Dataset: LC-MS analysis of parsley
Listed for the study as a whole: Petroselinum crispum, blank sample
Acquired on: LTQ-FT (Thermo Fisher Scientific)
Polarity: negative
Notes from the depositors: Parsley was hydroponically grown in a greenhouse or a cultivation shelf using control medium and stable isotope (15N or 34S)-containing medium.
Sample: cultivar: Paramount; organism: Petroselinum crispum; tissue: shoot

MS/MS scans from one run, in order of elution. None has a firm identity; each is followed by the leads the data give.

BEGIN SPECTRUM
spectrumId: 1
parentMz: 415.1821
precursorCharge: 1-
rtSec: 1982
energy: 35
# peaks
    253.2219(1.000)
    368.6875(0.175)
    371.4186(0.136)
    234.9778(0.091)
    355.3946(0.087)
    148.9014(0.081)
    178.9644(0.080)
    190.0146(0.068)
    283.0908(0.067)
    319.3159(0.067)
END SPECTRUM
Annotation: Tentative composition C16H31O12-. Some main peaks are unassigned, so the spectrum may be mixed.

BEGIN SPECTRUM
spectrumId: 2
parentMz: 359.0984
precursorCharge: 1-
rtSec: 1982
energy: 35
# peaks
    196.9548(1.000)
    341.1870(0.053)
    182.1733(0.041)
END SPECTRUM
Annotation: Composition C15H19O10-; not identified further. A better scan would help confirm this. Some main peaks are unassigned, so the spectrum may be mixed.

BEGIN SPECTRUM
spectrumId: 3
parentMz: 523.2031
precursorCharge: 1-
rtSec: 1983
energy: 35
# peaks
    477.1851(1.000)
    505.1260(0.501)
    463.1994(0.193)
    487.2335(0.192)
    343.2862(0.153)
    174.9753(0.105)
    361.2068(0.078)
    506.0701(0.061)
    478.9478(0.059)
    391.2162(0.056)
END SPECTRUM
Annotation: Tentative composition C22H35O14-. A better scan would help confirm this. Some main peaks are unassigned, so the spectrum may be mixed.

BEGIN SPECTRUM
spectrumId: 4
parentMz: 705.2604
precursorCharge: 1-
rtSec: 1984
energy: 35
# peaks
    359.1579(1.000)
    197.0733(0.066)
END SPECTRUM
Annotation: Tentative composition C31H45O18-. A better scan would help confirm this.

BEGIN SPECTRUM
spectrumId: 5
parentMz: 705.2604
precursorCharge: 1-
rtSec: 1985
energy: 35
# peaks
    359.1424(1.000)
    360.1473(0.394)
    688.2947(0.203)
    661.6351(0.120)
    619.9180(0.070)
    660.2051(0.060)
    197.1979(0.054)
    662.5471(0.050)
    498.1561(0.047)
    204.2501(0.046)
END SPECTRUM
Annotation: Tentative composition C31H45O18-.

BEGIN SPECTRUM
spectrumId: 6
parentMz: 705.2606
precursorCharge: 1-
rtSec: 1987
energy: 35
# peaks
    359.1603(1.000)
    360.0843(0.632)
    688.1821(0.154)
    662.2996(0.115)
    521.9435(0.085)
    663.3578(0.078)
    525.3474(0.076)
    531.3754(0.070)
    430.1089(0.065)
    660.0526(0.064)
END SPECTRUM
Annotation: Tentative composition C31H45O18-. A better scan would help confirm this. Some main peaks are unassigned, so the spectrum may be mixed.

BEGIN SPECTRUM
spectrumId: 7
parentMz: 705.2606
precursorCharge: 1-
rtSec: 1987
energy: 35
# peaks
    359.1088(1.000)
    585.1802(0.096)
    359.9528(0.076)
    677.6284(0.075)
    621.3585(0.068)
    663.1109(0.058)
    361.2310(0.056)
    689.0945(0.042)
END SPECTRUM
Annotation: Tentative composition C31H45O18-. A better scan would help confirm this. Estimated probability 0.83.
Annotated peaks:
359.1088 C26H15O2-
585.1802 C26H33O15- (loss of C5H12O3)

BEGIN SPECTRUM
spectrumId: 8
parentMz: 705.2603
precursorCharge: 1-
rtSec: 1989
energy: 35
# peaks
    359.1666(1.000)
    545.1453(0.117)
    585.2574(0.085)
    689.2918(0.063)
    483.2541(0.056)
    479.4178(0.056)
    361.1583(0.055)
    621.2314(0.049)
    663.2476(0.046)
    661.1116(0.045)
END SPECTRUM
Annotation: Tentative composition C31H45O18-. A better scan would help confirm this. Estimated probability 0.83.
Annotated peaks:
359.1666 C24H23O3-
361.1583 C27H21O-
585.2574 C28H41O13- (loss of C3H4O5)

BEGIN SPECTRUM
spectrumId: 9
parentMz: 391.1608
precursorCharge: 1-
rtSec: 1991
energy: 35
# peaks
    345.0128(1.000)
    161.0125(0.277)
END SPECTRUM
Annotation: Composition C17H27O10-; not identified further. A better scan would help confirm this. Some main peaks are unassigned, so the spectrum may be mixed.

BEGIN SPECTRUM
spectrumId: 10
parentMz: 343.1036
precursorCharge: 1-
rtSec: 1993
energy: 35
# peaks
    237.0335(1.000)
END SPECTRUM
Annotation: Tentative composition C15H19O9-. A better scan would help confirm this. Some main peaks are unassigned, so the spectrum may be mixed.

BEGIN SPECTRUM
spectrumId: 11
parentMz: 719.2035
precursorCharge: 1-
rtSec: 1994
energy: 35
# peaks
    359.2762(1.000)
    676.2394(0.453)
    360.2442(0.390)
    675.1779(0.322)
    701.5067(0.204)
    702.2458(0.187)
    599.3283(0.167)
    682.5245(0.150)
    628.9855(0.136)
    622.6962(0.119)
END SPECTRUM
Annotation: Tentative composition C30H39O20-. A better scan would help confirm this.

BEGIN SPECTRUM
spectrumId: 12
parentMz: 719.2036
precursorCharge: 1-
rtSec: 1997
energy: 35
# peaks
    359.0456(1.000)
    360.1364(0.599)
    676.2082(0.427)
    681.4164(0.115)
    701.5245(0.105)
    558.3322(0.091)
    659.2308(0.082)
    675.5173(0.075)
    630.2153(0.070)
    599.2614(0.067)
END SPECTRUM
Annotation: Tentative composition C30H39O20-. Estimated probability 0.57.
Annotated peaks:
359.0456 C10H15O14-
360.1364 C23H20O4-•

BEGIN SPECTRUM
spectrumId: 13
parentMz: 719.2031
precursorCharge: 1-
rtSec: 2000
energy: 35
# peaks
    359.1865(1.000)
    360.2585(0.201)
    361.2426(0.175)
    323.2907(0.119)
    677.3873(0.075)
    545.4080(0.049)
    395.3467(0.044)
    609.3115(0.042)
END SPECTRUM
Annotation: Tentative composition C30H39O20-. A better scan would help confirm this. Estimated probability 0.72.
Annotated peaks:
359.1865 C21H27O5-

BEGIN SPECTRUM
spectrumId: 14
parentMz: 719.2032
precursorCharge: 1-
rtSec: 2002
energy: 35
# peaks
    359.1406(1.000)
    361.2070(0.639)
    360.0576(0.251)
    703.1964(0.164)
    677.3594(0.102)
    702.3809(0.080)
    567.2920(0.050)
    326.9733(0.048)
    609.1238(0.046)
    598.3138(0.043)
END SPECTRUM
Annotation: Tentative composition C30H39O20-. A better scan would help confirm this.

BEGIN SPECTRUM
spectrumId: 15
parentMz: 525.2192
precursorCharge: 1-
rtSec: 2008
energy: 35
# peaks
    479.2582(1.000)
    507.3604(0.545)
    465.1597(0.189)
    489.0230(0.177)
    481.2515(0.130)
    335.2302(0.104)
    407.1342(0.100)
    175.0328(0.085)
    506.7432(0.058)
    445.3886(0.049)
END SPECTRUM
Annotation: Tentative composition C22H37O14-. A better scan would help confirm this. Some main peaks are unassigned, so the spectrum may be mixed.

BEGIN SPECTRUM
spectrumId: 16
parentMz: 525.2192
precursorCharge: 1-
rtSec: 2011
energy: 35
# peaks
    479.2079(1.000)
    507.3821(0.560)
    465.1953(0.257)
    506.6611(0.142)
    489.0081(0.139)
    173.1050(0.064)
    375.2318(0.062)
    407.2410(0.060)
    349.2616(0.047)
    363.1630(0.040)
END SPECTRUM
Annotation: Tentative composition C22H37O14-. A better scan would help confirm this.

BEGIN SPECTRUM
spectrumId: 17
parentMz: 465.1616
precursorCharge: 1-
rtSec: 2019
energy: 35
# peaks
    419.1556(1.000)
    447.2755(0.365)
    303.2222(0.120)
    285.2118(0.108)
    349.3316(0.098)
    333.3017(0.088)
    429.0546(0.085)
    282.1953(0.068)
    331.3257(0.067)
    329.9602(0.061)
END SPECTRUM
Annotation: Tentative composition C19H29O13-. Estimated probability 0.54.
Annotated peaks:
419.1556 C18H27O11- (loss of CH2O2)

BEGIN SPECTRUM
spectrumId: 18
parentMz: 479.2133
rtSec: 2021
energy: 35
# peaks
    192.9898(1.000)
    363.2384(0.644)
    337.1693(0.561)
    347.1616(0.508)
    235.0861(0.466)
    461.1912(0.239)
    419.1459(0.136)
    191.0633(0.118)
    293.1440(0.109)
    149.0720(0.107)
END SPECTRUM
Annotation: Tentative composition C21H35O12-. This ion alone may not settle the call. Some main peaks are unassigned, so the spectrum may be mixed. The spectrum may be mixed.

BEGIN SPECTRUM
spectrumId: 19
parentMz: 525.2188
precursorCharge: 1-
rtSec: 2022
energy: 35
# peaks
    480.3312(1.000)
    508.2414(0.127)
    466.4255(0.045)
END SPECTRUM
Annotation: Tentative composition C22H37O14-. A better scan would help confirm this. Some main peaks are unassigned, so the spectrum may be mixed.

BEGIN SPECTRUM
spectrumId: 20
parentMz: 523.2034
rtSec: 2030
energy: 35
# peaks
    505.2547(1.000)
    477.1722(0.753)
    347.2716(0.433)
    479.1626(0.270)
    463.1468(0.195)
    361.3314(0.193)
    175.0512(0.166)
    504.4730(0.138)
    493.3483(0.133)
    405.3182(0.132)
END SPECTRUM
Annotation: Tentative composition C22H35O14-. A better scan would help confirm this. Some main peaks are unassigned, so the spectrum may be mixed.

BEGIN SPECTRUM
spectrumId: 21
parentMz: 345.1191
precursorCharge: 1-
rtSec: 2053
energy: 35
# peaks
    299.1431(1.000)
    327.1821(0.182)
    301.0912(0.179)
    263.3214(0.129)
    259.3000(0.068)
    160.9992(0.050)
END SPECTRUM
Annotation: Tentative composition C15H21O9-. A better scan would help confirm this. Some main peaks are unassigned, so the spectrum may be mixed.

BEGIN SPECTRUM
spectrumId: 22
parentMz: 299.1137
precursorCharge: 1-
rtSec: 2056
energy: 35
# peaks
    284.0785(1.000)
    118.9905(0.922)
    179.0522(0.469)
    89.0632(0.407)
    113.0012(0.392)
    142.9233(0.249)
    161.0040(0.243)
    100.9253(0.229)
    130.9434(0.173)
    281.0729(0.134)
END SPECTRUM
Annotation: Tentative composition C14H19O7-. A better scan would help confirm this. Some main peaks are unassigned, so the spectrum may be mixed.

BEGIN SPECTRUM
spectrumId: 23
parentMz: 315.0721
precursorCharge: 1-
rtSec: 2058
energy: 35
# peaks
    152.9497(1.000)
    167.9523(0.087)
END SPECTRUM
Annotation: Tentative composition C15H12FN4OS-. A better scan would help confirm this. Some main peaks are unassigned, so the spectrum may be mixed.

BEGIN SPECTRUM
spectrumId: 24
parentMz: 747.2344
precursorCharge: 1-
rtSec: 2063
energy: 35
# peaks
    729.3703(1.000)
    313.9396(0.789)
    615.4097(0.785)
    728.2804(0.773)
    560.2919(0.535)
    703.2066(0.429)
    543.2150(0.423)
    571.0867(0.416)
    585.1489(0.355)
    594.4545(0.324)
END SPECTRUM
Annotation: Tentative composition C32H43O20-. Some main peaks are unassigned, so the spectrum may be mixed.

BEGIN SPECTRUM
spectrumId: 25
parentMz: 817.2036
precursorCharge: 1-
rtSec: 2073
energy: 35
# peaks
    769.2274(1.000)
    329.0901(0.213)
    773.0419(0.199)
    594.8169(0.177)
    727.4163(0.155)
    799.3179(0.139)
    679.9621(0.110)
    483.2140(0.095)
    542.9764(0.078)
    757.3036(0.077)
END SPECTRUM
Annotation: Tentative composition C34H41O23-. A better scan would help confirm this. Some main peaks are unassigned, so the spectrum may be mixed.

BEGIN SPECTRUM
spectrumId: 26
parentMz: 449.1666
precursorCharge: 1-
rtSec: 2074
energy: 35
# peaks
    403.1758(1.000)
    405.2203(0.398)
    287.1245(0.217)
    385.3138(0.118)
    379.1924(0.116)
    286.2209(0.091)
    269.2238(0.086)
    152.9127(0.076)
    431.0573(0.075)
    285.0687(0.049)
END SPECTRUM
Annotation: Tentative composition C19H29O12-. A better scan would help confirm this. Some main peaks are unassigned, so the spectrum may be mixed.

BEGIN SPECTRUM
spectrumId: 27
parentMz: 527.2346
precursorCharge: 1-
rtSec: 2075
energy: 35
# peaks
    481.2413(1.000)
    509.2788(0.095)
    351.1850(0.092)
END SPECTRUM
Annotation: Tentative composition C22H39O14-. A better scan would help confirm this. Some main peaks are unassigned, so the spectrum may be mixed.

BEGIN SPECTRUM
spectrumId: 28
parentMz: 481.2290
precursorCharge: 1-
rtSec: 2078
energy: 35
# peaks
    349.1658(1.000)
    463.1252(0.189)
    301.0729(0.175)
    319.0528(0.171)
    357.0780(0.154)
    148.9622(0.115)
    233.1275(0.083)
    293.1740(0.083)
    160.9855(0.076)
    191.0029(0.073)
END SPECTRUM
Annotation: Tentative composition C21H37O12-. A better scan would help confirm this. Estimated probability 0.79.
Annotated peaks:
349.1658 C19H25O6- (loss of C2H12O6)
Structure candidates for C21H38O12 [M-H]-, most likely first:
CC(C)(O)C1CCC(C)(OC2OC(COC3OCC(O)C(O)C3O)C(O)C(O)C2O)C(O)C1, p=0.12
not listed, p=0.88

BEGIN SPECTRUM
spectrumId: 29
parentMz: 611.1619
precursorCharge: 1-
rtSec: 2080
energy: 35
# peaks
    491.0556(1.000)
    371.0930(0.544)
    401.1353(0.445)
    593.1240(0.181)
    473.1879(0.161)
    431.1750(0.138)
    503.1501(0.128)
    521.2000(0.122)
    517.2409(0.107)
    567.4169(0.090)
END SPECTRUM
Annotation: Tentative composition C27H31O16-. A better scan would help confirm this. Some main peaks are unassigned, so the spectrum may be mixed.

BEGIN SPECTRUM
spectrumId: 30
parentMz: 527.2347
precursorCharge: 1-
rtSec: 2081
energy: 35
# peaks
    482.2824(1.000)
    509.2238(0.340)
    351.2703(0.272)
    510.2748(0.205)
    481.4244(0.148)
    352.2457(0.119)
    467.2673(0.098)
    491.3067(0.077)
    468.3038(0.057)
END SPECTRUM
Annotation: Tentative composition C22H39O14-. A better scan would help confirm this. Some main peaks are unassigned, so the spectrum may be mixed.

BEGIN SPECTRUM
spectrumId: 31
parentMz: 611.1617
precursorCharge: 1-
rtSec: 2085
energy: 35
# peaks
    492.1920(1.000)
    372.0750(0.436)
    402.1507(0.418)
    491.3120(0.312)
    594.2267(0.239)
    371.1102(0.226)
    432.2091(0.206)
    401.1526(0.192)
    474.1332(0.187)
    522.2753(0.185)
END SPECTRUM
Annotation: Tentative composition C27H31O16-. A better scan would help confirm this. Some main peaks are unassigned, so the spectrum may be mixed.

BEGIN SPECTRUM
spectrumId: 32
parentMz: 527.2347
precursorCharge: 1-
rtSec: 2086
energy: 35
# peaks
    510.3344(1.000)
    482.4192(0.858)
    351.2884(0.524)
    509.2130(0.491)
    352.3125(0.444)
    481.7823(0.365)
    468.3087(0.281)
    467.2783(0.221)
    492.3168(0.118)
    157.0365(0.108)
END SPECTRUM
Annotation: Tentative composition C22H39O14-. Some main peaks are unassigned, so the spectrum may be mixed.

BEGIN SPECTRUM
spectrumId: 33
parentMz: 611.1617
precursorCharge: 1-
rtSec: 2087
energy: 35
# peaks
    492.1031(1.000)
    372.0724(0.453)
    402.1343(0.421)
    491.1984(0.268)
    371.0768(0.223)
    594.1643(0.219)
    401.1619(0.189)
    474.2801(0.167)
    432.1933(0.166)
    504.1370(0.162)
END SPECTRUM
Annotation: Tentative composition C27H31O16-. A better scan would help confirm this.

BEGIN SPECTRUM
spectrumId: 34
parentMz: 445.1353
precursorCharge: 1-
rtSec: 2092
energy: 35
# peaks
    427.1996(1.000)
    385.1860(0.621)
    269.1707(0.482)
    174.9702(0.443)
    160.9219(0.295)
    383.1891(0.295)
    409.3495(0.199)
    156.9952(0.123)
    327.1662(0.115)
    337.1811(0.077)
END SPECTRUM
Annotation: Tentative composition C19H25O12-. A better scan would help confirm this. Some main peaks are unassigned, so the spectrum may be mixed.
